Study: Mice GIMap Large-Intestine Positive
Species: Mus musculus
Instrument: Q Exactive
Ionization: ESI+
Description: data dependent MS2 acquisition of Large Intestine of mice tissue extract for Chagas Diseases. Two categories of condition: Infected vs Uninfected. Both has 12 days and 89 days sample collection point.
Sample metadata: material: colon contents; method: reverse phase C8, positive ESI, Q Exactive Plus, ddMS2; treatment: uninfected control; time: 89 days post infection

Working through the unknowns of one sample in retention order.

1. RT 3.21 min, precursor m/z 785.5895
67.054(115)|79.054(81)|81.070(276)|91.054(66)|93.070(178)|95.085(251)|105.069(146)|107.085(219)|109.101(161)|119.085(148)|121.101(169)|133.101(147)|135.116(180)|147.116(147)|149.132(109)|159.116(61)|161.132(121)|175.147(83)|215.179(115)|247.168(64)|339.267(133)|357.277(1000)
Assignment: Ion formula C48H81O8+; adduct and structure open. (p = 1.00).
Peak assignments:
  339.267 C24H35O+
  247.168 C16H23O2+
  215.179 C16H23+
  175.147 C13H19+
  161.132 C12H17+
  159.116 C12H15+
  149.132 C11H17+
  147.116 C11H15+
  135.116 C10H15+
  133.101 C10H13+
  121.101 C9H13+
  119.085 C9H11+
  109.101 C8H13+
  107.085 C8H11+
  105.069 C8H9+
  95.085 C7H11+
  93.070 C7H9+
  91.054 C7H7+
  81.070 C6H9+
  79.054 C6H7+
  67.054 C5H7+
Candidates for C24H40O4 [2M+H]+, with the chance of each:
  30% Deoxycholic acid, CC(CCC(=O)O)C1CCC2C3CCC4CC(O)CCC4(C)C3CC(O)C12C
  4% ChenoDeoxyCholic acid, CC(CCC(=O)O)C1CCC2C3C(O)CC4CC(O)CCC4(C)C3CCC12C
  66% other

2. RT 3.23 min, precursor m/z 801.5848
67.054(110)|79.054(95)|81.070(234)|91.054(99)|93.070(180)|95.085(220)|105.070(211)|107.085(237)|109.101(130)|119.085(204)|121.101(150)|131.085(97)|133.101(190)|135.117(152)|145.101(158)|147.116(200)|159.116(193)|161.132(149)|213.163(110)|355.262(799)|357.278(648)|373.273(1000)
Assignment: Fragments with one fitting formula: 161.132 C12H17+, 159.116 C12H15+, 147.116 C11H15+, 145.101 C11H13+, 135.117 C10H15+, 133.101 C10H13+, 131.085 C10H11+, 121.101 C9H13+, 119.085 C9H11+, 109.101 C8H13+, 107.085 C8H11+, 105.070 C8H9+, 95.085 C7H11+, 93.070 C7H9+, 91.054 C7H7+, 81.070 C6H9+, 79.054 C6H7+, 67.054 C5H7+. No formula scored well. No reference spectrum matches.

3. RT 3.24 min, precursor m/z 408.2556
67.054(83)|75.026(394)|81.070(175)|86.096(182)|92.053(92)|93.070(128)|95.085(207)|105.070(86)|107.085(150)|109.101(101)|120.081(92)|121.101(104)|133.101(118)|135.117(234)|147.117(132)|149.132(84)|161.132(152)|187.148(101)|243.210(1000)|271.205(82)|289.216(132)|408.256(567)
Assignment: Ion formula probably C23H38NO3S+. (p = 0.57).
Peak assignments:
  408.256 C23H38NO3S+ precursor
  289.216 C19H29O2+
  271.205 C19H27O+
  243.210 C18H27+
  187.148 C14H19+
  161.132 C12H17+
  149.132 C11H17+
  147.117 C11H15+
  135.117 C10H15+
  133.101 C10H13+
  121.101 C9H13+
  120.081 C8H10N+
  109.101 C8H13+
  107.085 C8H11+
  105.070 C8H9+
  95.085 C7H11+
  93.070 C7H9+
  92.053 C3H10NS+
  86.096 C5H12N+
  81.070 C6H9+
  75.026 C3H7S+
  67.054 C5H7+
Candidates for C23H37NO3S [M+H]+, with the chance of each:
  11% CSCCNC(=O)C1CC23CCC4C(C)(C(=O)O)CCCC4(C)C2CCC1C3 (in silico)
  89% other

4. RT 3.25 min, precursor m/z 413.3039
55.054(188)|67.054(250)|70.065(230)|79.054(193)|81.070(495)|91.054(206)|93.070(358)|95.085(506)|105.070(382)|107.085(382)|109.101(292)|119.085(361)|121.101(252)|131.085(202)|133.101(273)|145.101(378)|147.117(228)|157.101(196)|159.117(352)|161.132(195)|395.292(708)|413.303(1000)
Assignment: Fragments with one fitting formula: 161.132 C12H17+, 159.117 C12H15+, 157.101 C12H13+, 147.117 C11H15+, 145.101 C11H13+, 133.101 C10H13+, 131.085 C10H11+, 121.101 C9H13+, 119.085 C9H11+, 109.101 C8H13+, 107.085 C8H11+, 105.070 C8H9+, 95.085 C7H11+, 93.070 C7H9+, 91.054 C7H7+, 81.070 C6H9+, 79.054 C6H7+, 70.065 C4H8N+, 67.054 C5H7+, 55.054 C4H7+. No formula scored well. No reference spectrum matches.

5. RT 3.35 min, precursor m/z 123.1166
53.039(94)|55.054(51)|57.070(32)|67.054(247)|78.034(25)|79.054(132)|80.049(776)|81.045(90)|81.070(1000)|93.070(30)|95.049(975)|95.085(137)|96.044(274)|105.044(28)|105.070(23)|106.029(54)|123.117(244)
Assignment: Ion formula C9H15+; adduct and structure open.

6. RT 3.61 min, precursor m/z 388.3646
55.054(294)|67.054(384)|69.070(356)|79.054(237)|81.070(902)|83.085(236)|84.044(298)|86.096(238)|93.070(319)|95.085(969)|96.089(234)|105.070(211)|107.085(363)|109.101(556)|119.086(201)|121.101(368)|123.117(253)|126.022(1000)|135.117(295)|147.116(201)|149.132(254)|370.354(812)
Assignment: Neutral losses: H2O to 370.354. Fragments with one fitting formula: 149.132 C11H17+, 147.116 C11H15+, 135.117 C10H15+, 123.117 C9H15+, 121.101 C9H13+, 119.086 C9H11+, 109.101 C8H13+, 107.085 C8H11+, 105.070 C8H9+, 95.085 C7H11+, 93.070 C7H9+, 86.096 C5H12N+, 84.044 C4H6NO+, 83.085 C6H11+, 81.070 C6H9+, 79.054 C6H7+, 69.070 C5H9+, 67.054 C5H7+, 55.054 C4H7+. No formula scored well. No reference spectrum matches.

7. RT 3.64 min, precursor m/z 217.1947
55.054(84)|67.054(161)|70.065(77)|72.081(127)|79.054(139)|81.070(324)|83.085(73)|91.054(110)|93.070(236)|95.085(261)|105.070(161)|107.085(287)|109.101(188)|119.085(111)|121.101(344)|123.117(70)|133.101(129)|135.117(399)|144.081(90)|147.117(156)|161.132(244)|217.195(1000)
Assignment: Neutral losses: C4H8 to 161.132. Fragments with one fitting formula: 161.132 C12H17+, 147.117 C11H15+, 135.117 C10H15+, 133.101 C10H13+, 123.117 C9H15+, 121.101 C9H13+, 119.085 C9H11+, 109.101 C8H13+, 107.085 C8H11+, 105.070 C8H9+, 95.085 C7H11+, 93.070 C7H9+, 91.054 C7H7+, 83.085 C6H11+, 81.070 C6H9+, 79.054 C6H7+, 67.054 C5H7+, 55.054 C4H7+. No formula scored well. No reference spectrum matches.

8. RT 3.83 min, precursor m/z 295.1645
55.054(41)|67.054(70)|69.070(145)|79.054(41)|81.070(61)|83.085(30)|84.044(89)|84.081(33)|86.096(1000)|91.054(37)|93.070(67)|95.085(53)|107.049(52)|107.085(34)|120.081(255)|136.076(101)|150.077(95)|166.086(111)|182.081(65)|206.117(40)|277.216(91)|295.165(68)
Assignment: Likely H-Leu-Tyr-OH, CC(C)CC(N)C(=O)NC(Cc1ccc(O)cc1)C(=O)O or a close isomer (C15H22N2O4, [M+H]+). (p = 0.78).
Peak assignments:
  295.165 C15H23N2O4+ precursor
  182.081 C9H12NO3+
  166.086 C9H12NO2+
  136.076 C8H10NO+
  120.081 C8H10N+
  107.049 C7H7O+
  95.085 C7H11+
  93.070 C7H9+
  86.096 C5H12N+
  84.044 C4H6NO+
  81.070 C6H9+
  79.054 C6H7+
  69.070 C5H9+
  67.054 C5H7+
  55.054 C4H7+
Candidates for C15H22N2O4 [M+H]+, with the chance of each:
  31% H-Leu-Tyr-OH, CC(C)CC(N)C(=O)NC(Cc1ccc(O)cc1)C(=O)O
  24% Ile-Tyr, CCC(C)C(N)C(=O)NC(Cc1ccc(O)cc1)C(=O)O
  5% 2-(6-aminohexanoylamino)-3-(4-hydroxyphenyl)propanoic acid, NCCCCCC(=O)NC(Cc1ccc(O)cc1)C(=O)O
  40% other

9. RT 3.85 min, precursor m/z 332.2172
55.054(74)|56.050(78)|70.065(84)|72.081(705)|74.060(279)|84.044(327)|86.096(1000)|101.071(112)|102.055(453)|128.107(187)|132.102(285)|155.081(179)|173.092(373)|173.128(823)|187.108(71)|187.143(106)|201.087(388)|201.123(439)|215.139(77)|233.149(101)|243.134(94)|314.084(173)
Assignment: [M+H]+ of C15H29N3O5; a weak lead is Thr-Val-Ile, CCC(C)C(NC(=O)C(NC(=O)C(N)C(C)O)C(C)C)C(=O)O or something close to it. (p = 0.50).
Peak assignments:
  243.134 C11H19N2O4+ loss of C4H11NO
  233.149 C10H21N2O4+ loss of C5H9NO
  215.139 C10H19N2O3+
  201.123 C9H17N2O3+
  201.087 C8H13N2O4+
  187.143 C9H19N2O2+
  187.108 C8H15N2O3+
  173.128 C8H17N2O2+
  173.092 C7H13N2O3+
  155.081 C7H11N2O2+
  132.102 C6H14NO2+
  128.107 C7H14NO+
  102.055 C4H8NO2+
  101.071 C4H9N2O+
  86.096 C5H12N+
  84.044 C4H6NO+
  74.060 C3H8NO+
  72.081 C4H10N+
  70.065 C4H8N+
  56.050 C3H6N+
  55.054 C4H7+

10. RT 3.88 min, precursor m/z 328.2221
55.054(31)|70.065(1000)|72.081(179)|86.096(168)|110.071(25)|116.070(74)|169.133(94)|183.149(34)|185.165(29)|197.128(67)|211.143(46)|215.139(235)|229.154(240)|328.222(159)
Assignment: [M+H]+ of C16H29N3O4; a weak lead is CCC(C)C(NC(=O)C1CCCN1C(=O)C(N)C(C)C)C(=O)O or something close to it. (p = 0.52).
Peak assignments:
  328.222 C16H30N3O4+ precursor
  229.154 C11H21N2O3+ loss of C5H9NO
  215.139 C10H19N2O3+
  211.143 C11H19N2O2+
  197.128 C10H17N2O2+
  169.133 C9H17N2O+
  116.070 C5H10NO2+
  86.096 C5H12N+
  72.081 C4H10N+
  70.065 C4H8N+
Candidates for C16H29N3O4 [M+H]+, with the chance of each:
  28% Ile-Pro-Val, CCC(C)C(N)C(=O)N1CCCC1C(=O)NC(C(=O)O)C(C)C
  10% Leu-Pro-Val, CC(C)CC(N)C(=O)N1CCCC1C(=O)NC(C(=O)O)C(C)C
  3% CCC(C)C(NC(=O)C1CCCN1C(=O)C(N)C(C)C)C(=O)O
  59% other

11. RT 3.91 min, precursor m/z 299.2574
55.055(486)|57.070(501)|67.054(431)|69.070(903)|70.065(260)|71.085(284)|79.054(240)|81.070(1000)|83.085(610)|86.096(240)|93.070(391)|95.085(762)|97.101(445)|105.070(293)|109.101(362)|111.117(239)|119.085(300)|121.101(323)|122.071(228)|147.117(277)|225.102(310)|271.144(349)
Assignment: Fragments with one fitting formula: 111.117 C8H15+, 109.101 C8H13+, 97.101 C7H13+, 95.085 C7H11+, 93.070 C7H9+, 86.096 C5H12N+, 83.085 C6H11+, 81.070 C6H9+, 79.054 C6H7+, 71.085 C5H11+, 70.065 C4H8N+, 69.070 C5H9+, 67.054 C5H7+, 57.070 C4H9+, 55.055 C4H7+. No formula scored well. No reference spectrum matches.

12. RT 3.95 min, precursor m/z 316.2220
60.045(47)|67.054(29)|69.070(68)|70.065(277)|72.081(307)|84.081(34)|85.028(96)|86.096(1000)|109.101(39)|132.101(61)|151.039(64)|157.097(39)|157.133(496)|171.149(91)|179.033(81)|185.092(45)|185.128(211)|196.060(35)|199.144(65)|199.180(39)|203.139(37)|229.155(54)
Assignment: [M+H]+ of C15H29N3O4; a weak lead is Ala-Leu-Ile, CCC(C)C(NC(=O)C(CC(C)C)NC(=O)C(C)N)C(=O)O or something close to it. (p = 0.51).
Peak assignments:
  229.155 C11H21N2O3+ loss of C4H9NO
  199.144 C10H19N2O2+
  185.128 C9H17N2O2+
  185.092 C8H13N2O3+
  171.149 C9H19N2O+
  157.133 C8H17N2O+
  151.039 C8H7O3+
  132.101 C6H14NO2+
  86.096 C5H12N+
  85.028 C4H5O2+
  72.081 C4H10N+
  70.065 C4H8N+
  69.070 C5H9+
  60.045 C2H6NO+

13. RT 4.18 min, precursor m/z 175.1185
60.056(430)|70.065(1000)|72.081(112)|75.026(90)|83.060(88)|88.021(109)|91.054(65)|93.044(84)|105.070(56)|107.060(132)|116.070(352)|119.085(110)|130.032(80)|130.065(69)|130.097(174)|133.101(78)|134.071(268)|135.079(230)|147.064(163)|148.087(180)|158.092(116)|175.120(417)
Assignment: [M+H]+ of C6H14N4O2; best candidate, uncertain: Arginine, NC(N)=NCCCC(N)C(=O)O. (p = 0.62).
Peak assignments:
  175.120 C6H15N4O2+ precursor
  158.092 C6H12N3O2+ loss of NH3
  130.097 C5H12N3O+ loss of CH3NO
  116.070 C5H10NO2+ loss of CH5N3
  93.044 C5H5N2+ loss of CH10N2O2
  83.060 C4H7N2+ loss of C2H8N2O2
  72.081 C4H10N+
  70.065 C4H8N+
Candidates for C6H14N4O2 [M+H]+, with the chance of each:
  62% Arginine, NC(N)=NCCCC(N)C(=O)O
  38% other

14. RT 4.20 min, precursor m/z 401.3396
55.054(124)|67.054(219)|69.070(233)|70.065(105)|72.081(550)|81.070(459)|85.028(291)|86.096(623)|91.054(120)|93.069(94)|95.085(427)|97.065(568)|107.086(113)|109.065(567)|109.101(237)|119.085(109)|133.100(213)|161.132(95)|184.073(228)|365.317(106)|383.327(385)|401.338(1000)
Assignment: Fragments with one fitting formula: 161.132 C12H17+, 133.100 C10H13+, 119.085 C9H11+, 109.101 C8H13+, 109.065 C7H9O+, 107.086 C8H11+, 97.065 C6H9O+, 95.085 C7H11+, 93.069 C7H9+, 91.054 C7H7+, 86.096 C5H12N+, 85.028 C4H5O2+, 81.070 C6H9+, 72.081 C4H10N+, 70.065 C4H8N+, 69.070 C5H9+, 67.054 C5H7+, 55.054 C4H7+. No formula scored well. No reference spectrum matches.

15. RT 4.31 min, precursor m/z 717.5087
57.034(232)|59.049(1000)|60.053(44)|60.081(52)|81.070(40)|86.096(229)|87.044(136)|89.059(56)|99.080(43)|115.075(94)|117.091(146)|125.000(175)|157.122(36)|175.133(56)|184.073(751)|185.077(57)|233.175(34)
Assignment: Fragments with one fitting formula: 117.091 C6H13O2+, 115.075 C6H11O2+, 89.059 C4H9O2+, 87.044 C4H7O2+, 86.096 C5H12N+, 60.081 C3H10N+, 59.049 C3H7O+, 57.034 C3H5O+. Formula candidates: C38H75N2O6P2+ (score 0.08, explains 95%). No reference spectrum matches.

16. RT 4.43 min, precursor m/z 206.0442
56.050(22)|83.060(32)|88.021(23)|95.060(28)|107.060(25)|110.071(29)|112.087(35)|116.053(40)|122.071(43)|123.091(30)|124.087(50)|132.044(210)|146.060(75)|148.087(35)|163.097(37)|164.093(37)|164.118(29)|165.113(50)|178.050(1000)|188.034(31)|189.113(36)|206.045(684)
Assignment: Ion formula probably C10H8NO4+. The call may need more than this one scan. (p = 0.84).
Peak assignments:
  206.045 C10H8NO4+ precursor
  178.050 C9H8NO3+ loss of CO
  132.044 C8H6NO+ loss of C2H2O3
Candidates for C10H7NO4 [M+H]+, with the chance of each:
  37% xanthurenic acid, O=C(O)c1cc(O)c2cccc(O)c2n1
  5% 5-hydroxy-1-oxo-2H-isoquinoline-3-carboxylic acid, O=C(O)c1cc2c(O)cccc2c(=O)[nH]1
  4% (8-hydroxy-4-oxo-1H-quinolin-2-yl) formate, O=COc1cc(=O)c2cccc(O)c2[nH]1
  3% 6-hydroxykynurenic acid, O=C(O)c1cc(=O)c2cc(O)ccc2[nH]1
  51% other

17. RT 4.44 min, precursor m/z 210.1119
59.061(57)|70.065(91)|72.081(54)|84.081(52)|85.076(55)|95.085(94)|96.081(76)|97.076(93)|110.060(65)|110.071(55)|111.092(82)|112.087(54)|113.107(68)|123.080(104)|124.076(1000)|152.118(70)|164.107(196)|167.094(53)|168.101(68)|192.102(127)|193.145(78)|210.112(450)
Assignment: C11H16NO3+; most likely C11H15NO3 as [M+H]+. No structure assigned. (p = 0.74).
Peak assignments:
  210.112 C11H16NO3+ precursor
  192.102 C11H14NO2+ loss of H2O
  168.101 C9H14NO2+ loss of C2H2O
  164.107 C10H14NO+ loss of CH2O2
  124.076 C7H10NO+ loss of C4H6O2
  123.080 C8H11O+ loss of C3H5NO2
  110.060 C6H8NO+
  96.081 C6H10N+
  95.085 C7H11+
  84.081 C5H10N+
  72.081 C4H10N+
  70.065 C4H8N+

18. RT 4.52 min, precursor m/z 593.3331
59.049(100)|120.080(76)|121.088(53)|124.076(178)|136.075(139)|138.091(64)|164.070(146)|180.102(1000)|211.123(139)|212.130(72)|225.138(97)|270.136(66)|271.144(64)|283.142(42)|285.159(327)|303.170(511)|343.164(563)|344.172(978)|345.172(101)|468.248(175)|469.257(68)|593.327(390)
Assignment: [M+H]+ of C33H44N4O6; best candidate, uncertain: Urobilinogen, CCC1=C(C)C(Cc2[nH]c(Cc3[nH]c(CC4NC(=O)C(C)=C4CC)c(C)c3CCC(=O)O)c(CCC(=O)O)c2C)NC1=O. Likely class: Tetrapyrroles and derivatives. (p = 0.68).
Peak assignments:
  593.327 C33H45N4O6+ precursor
  469.257 C28H37O6+
  468.248 C26H34N3O5+
  344.172 C19H24N2O4+•
  343.164 C19H23N2O4+
  303.170 C17H23N2O3+
  285.159 C17H21N2O2+
  271.144 C16H19N2O2+
  225.138 C15H17N2+
  211.123 C14H15N2+
  180.102 C10H14NO2+
  164.070 C9H10NO2+
  138.091 C8H12NO+
  136.075 C8H10NO+
  124.076 C7H10NO+
  120.080 C8H10N+
  59.049 C3H7O+
Candidates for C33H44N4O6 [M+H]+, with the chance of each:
  68% Urobilinogen, CCC1=C(C)C(Cc2[nH]c(Cc3[nH]c(CC4NC(=O)C(C)=C4CC)c(C)c3CCC(=O)O)c(CCC(=O)O)c2C)NC1=O
  6% CCC1=C(C)C(Cc2[nH]c(Cc3[nH]c(CC4NC(=O)C(CC)=C4C)c(C)c3CCC(=O)O)c(CCC(=O)O)c2C)NC1=O
  26% other

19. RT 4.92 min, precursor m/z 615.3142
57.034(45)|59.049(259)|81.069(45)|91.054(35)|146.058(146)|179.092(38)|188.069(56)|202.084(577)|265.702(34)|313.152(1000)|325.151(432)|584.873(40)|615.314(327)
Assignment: Likely Urobilinogen, CCC1=C(C)C(Cc2[nH]c(Cc3[nH]c(CC4NC(=O)C(C)=C4CC)c(C)c3CCC(=O)O)c(CCC(=O)O)c2C)NC1=O (C33H44N4O6, [M+Na]+). (p = 0.72).
Peak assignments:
  615.314 C33H44N4NaO6+ precursor
  325.151 C17H22N2NaO3+
  313.152 C16H22N2NaO3+
  202.084 C10H13NNaO2+
  188.069 C9H11NNaO2+
  146.058 C7H9NNaO+
  81.069 C6H9+
  59.049 C3H7O+
  57.034 C3H5O+
Candidates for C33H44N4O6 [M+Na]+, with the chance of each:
  72% Urobilinogen, CCC1=C(C)C(Cc2[nH]c(Cc3[nH]c(CC4NC(=O)C(C)=C4CC)c(C)c3CCC(=O)O)c(CCC(=O)O)c2C)NC1=O
  8% CCC1=C(C)C(Cc2[nH]c(Cc3[nH]c(CC4NC(=O)C(CC)=C4C)c(C)c3CCC(=O)O)c(CCC(=O)O)c2C)NC1=O
  20% other

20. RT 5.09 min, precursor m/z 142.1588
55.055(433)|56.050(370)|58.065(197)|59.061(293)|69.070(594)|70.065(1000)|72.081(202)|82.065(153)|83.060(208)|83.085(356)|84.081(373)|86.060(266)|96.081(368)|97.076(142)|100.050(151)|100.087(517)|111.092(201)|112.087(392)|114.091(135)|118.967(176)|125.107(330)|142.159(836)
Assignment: Ion formula C9H20N+; adduct and structure open.

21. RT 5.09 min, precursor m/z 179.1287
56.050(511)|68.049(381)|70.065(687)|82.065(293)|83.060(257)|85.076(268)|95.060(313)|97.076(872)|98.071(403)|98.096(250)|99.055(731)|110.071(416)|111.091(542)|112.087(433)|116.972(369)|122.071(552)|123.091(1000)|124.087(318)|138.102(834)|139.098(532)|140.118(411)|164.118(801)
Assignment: Ion formula C9H15N4+; adduct and structure open. This scan alone may not settle the call. (p = 0.98).
Peak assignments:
  140.118 C7H14N3+ loss of C2HN
  139.098 C6H11N4+ loss of C3H4
  138.102 C7H12N3+ loss of C2H3N
  124.087 C6H10N3+ loss of C3H5N
  123.091 C7H11N2+ loss of C2H4N2
  122.071 C6H8N3+ loss of C3H7N
  112.087 C5H10N3+ loss of C4H5N
  111.091 C6H11N2+ loss of C3H4N2
  110.071 C5H8N3+ loss of C4H7N
  98.096 C6H12N+ loss of C3H3N3
  98.071 C4H8N3+ loss of C5H7N
  97.076 C5H9N2+ loss of C4H6N2
  95.060 C5H7N2+ loss of C4H8N2
  85.076 C4H9N2+ loss of C5H6N2
  83.060 C4H7N2+ loss of C5H8N2
  82.065 C5H8N+ loss of C4H7N3
  70.065 C4H8N+
  68.049 C4H6N+
  56.050 C3H6N+

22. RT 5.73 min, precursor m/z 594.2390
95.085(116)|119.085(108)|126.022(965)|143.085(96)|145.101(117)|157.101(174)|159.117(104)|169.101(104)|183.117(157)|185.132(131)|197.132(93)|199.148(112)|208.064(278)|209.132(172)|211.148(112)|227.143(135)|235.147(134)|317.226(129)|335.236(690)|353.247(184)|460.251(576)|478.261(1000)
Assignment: C26H44NO10S2+; most likely C26H43NO10S2 as [M+H]+. No structure assigned. Likely class: Steroids and steroid derivatives. (p = 0.79).
Peak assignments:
  353.247 C24H33O2+
  335.236 C24H31O+
  317.226 C24H29+
  235.147 C18H19+
  227.143 C16H19O+
  211.148 C16H19+
  209.132 C16H17+
  208.064 C7H14NO4S+
  199.148 C15H19+
  197.132 C15H17+
  185.132 C14H17+
  183.117 C14H15+
  169.101 C13H13+
  159.117 C12H15+
  157.101 C12H13+
  145.101 C11H13+
  143.085 C11H11+
  126.022 C2H8NO3S+
  119.085 C9H11+
  95.085 C7H11+
Candidates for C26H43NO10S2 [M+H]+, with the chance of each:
  14% CC(CCC(=O)NCCS(=O)(=O)O)C1CCC2C3C(=O)CC4CC(OS(=O)(=O)O)CCC4(C)C3CC(O)C12C (in silico)
  86% other
